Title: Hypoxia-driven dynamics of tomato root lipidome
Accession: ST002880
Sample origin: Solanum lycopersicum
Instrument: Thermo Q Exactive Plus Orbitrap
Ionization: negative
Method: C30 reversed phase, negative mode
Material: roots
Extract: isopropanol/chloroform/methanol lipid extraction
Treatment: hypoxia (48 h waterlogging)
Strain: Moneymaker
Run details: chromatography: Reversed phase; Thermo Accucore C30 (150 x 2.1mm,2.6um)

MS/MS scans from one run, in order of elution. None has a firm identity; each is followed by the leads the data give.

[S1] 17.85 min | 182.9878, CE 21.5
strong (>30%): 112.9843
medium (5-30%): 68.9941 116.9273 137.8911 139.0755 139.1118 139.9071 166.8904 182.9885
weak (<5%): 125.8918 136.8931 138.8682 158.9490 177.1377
Reads as inorganic or metal-containing ion. (p = 0.80)

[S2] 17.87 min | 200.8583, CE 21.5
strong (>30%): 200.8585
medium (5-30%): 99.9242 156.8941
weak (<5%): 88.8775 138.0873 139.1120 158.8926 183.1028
Reads as inorganic or metal-containing ion. (p = 0.80)

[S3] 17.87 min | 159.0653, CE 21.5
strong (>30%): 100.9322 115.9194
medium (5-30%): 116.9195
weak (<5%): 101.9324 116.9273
Reads as inorganic or metal-containing ion. (p = 0.80) The spectrum may be mixed.

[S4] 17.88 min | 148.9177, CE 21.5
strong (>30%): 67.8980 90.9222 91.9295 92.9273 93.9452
Reads as inorganic or metal-containing ion. (p = 0.80)

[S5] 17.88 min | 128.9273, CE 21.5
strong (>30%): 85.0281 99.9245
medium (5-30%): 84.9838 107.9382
Reads as inorganic or metal-containing ion. This scan alone may not settle the call. (p = 0.78) The spectrum may be mixed.

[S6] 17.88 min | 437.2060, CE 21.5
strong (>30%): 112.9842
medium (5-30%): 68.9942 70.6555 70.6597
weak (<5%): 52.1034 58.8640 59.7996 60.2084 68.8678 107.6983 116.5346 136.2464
Ion formula probably C23H30N2NaO5-. This ion alone may not settle the call.

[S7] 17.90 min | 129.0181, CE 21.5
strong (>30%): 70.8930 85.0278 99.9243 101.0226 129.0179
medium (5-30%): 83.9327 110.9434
Reads as inorganic or metal-containing ion. This scan alone may not settle the call. (p = 0.78) The spectrum may be mixed.

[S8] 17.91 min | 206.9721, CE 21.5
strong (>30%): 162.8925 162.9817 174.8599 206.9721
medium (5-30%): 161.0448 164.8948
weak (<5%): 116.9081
Reads as inorganic or metal-containing ion. (p = 0.80) The spectrum may be mixed.

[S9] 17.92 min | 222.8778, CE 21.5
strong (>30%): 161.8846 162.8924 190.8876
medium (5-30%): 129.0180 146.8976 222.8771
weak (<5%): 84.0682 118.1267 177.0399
Reads as inorganic or metal-containing ion. (p = 0.80)

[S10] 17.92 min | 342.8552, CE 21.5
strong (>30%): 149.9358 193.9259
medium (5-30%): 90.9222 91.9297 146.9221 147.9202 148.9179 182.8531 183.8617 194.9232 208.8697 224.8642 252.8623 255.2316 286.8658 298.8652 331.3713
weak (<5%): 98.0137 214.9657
Reads as inorganic or metal-containing ion. (p = 0.80)

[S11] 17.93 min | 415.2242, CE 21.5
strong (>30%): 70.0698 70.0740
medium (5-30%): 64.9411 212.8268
Ion formula probably C23H31N2O5-. Much of the strong signal is not assigned to this ion.

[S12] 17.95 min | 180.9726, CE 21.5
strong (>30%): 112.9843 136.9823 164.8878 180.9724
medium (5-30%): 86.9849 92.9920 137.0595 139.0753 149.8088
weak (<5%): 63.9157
Reads as inorganic or metal-containing ion. (p = 0.80) The spectrum may be mixed.

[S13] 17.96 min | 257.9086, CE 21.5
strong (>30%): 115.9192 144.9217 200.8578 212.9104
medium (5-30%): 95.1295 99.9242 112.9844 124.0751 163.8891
Reads as inorganic or metal-containing ion. (p = 0.80)

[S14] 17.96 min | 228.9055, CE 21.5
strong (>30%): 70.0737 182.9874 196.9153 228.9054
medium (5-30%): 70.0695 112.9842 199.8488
Reads as inorganic or metal-containing ion. (p = 0.80)

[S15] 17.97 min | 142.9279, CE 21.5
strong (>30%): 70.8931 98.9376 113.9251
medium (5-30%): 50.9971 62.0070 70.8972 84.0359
Reads as inorganic or metal-containing ion. (p = 0.80)

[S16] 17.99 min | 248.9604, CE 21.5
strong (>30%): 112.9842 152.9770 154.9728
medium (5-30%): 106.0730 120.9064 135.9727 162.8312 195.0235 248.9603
Reads as inorganic or metal-containing ion. (p = 0.80)
